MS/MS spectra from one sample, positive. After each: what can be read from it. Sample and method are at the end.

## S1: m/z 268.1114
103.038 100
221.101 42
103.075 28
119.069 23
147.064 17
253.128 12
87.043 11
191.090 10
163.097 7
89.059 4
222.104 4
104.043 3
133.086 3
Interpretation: By mass alone: 103.038 C4H7O3+, 87.043 C4H7O2+. Observed at 123 s.

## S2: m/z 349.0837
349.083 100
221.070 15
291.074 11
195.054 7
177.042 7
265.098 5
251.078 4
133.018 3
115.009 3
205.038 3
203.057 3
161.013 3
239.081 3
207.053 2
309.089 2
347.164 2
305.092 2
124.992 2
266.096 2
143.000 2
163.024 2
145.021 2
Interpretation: Likely metal adduct ion. Estimated probability 0.53. Observed at 137 s.

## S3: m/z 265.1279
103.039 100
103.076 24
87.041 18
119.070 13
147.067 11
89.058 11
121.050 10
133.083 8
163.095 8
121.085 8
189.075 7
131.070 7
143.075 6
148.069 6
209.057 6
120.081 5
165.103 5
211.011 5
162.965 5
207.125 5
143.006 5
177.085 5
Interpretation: Tentative formulas, best first: C11H21O7+ (score 0.45, explains 42%). Neutral losses: C6H10O4 to 119.070. By mass alone: 131.070 C6H11O3+, 121.085 C5H13O3+, 119.070 C5H11O3+, 103.039 C4H7O3+. Observed at 137 s.

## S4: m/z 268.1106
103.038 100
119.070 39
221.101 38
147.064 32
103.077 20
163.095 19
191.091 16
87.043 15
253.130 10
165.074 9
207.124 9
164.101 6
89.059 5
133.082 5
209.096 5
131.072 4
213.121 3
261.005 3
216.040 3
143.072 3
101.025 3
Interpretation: By mass alone: 89.059 C4H9O2+, 87.043 C4H7O2+. Observed at 119 s.

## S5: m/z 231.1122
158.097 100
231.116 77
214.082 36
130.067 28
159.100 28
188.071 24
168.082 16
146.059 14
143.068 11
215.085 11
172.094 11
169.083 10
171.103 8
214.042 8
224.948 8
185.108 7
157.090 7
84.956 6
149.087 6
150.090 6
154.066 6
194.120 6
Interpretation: By mass alone: 158.097 C11H12N+, 154.066 C11H8N+. Observed at 142 s.

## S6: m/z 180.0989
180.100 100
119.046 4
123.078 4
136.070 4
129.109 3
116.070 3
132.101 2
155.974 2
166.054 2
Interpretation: Ion C8H15NNaO2+, likely [M+Na]+ of C8H15NO2; structure open. Estimated probability 0.75. Observed at 142 s.
Peak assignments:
  180.100: C8H15NNaO2+ (precursor)
  132.101: C6H14NO2+ loss of C2HNa
  123.078: C6H12NaO+ loss of C2H3NO
  119.046: C6H8NaO+ loss of C2H7NO
  116.070: C5H10NO2+ loss of C3H5Na
Ranked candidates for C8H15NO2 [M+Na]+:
  Oxanamide, CCCC1OC1(CC)C(N)=O 44%
  not listed 56%

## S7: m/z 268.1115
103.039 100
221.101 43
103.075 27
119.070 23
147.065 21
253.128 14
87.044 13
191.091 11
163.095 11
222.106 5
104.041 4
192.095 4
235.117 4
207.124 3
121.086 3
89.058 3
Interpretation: By mass alone: 87.044 C4H7O2+. Observed at 122 s.

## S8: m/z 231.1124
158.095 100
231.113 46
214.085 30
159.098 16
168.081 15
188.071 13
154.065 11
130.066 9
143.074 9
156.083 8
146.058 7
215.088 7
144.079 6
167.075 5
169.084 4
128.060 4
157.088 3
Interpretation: Likely Tetrahydroharman-3-carboxylic acid, CC1NC(C(=O)O)Cc2c1[nH]c1ccccc21 (C13H14N2O2, [M+H]+). Likely class: Harmala alkaloids. A better scan would help confirm this. Estimated probability 0.80. Observed at 140 s.
Peak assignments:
  231.113: C13H15N2O2+ (precursor)
  214.085: C13H12NO2+ loss of NH3
  188.071: C11H10NO2+ loss of C2H5N
  158.095: C11H12N+ loss of C2H3NO2
  154.065: C11H8N+ loss of C2H7NO2
Ranked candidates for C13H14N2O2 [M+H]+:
  Tetrahydroharman-3-carboxylic acid, CC1NC(C(=O)O)Cc2c1[nH]c1ccccc21 80%
  not listed 20%

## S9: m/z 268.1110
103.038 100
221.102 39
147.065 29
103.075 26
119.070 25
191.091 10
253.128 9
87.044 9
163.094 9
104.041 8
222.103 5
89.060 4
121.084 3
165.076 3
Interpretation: By mass alone: 87.044 C4H7O2+. Observed at 123 s.

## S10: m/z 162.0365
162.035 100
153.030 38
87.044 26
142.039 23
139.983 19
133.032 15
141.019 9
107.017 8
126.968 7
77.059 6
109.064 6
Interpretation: Unknown. Observed at 123 s.

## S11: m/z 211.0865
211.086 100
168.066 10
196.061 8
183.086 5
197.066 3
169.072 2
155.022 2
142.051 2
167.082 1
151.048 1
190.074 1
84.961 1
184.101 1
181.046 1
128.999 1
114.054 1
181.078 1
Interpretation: Composition C13H11N2O+; not identified further. A better scan would help confirm this. Observed at 119 s.

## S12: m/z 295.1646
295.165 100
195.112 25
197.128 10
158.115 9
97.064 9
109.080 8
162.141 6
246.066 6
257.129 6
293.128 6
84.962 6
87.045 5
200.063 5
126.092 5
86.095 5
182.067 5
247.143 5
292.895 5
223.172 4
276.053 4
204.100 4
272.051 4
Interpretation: Tentative composition C15H23N2O4+. Observed at 143 s.

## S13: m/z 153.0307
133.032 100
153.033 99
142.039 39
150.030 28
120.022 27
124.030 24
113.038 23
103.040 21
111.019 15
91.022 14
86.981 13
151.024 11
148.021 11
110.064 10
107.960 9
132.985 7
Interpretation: By mass alone: 113.038 C9H5+, 111.019 C4H3N2O2+, 103.040 C4H7O3+. Observed at 124 s.

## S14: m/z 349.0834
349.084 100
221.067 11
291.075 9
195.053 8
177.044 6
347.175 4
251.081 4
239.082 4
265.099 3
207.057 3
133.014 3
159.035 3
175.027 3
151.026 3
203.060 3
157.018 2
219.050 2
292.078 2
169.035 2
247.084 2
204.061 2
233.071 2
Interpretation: Likely metal adduct ion. Estimated probability 0.53. Observed at 139 s.

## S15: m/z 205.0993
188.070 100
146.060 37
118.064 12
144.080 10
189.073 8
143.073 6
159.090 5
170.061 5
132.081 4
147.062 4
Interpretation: No annotation. Observed at 107 s.

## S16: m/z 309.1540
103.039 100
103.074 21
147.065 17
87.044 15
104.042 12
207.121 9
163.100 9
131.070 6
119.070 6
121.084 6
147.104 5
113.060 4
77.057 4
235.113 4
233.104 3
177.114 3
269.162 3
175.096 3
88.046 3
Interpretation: Tentative composition C13H25O8+. Estimated probability 0.79. Observed at 148 s.
Peak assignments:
  207.121: C9H19O5+
  147.065: C6H11O4+
  131.070: C6H11O3+
  119.070: C5H11O3+
  113.060: C6H9O2+
  103.074: C5H11O2+
  103.039: C4H7O3+
  87.044: C4H7O2+

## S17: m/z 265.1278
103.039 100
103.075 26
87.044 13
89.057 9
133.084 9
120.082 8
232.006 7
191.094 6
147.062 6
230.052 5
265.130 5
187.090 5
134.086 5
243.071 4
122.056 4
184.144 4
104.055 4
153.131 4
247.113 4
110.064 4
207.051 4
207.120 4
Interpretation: Tentative formulas, best first: C11H21O7+ (score 0.21, explains 36%). Neutral losses: C6H10O5 to 103.075. By mass alone: 103.039 C4H7O3+, 87.044 C4H7O2+. Observed at 139 s.

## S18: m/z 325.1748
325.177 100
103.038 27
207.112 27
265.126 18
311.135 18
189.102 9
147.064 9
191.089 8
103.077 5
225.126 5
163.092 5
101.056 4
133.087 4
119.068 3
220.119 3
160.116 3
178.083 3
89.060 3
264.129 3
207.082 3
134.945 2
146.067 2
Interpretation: Tentative composition C16H25N2O5+. A better scan would help confirm this. Estimated probability 0.73. Observed at 141 s.
Peak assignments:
  325.177: C16H25N2O5+ (precursor)
  220.119: C12H16N2O2+•
  207.112: C11H15N2O2+
  189.102: C11H13N2O+
  147.064: C6H11O4+
  103.038: C4H7O3+
  89.060: C4H9O2+

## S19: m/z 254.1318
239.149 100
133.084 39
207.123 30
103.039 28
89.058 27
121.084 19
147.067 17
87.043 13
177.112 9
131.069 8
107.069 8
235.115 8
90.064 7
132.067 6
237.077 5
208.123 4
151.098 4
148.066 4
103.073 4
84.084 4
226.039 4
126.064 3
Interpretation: By mass alone: 107.069 C4H11O3+. Observed at 123 s.

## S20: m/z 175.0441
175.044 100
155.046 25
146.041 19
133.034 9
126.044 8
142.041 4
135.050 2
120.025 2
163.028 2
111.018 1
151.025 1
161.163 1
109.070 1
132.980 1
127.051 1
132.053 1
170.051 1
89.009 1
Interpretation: Neutral losses: C2H2O to 133.034. Observed at 140 s.

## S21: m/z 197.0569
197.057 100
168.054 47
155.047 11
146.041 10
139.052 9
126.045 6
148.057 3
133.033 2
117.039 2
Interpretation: Tentative composition C11H10NaO2+. This ion alone may not settle the call. Estimated probability 0.84. Observed at 148 s.
Peak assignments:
  168.054: C10H9NaO+•
  155.047: C9H8NaO+ loss of C2H2O

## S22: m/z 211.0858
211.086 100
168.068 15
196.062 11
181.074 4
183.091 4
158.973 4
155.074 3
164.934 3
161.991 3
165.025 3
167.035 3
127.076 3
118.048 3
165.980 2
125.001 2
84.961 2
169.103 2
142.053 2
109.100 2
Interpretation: Ion C13H11N2O+, likely [M+H]+ of C13H10N2O; structure open. Observed at 118 s.

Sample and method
Sample origin: Homo sapiens
Acquired on: maXis impact HD
Sample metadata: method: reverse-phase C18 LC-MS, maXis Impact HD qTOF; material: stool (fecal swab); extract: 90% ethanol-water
Dataset: American Gut Phase 1 - Metabolomics
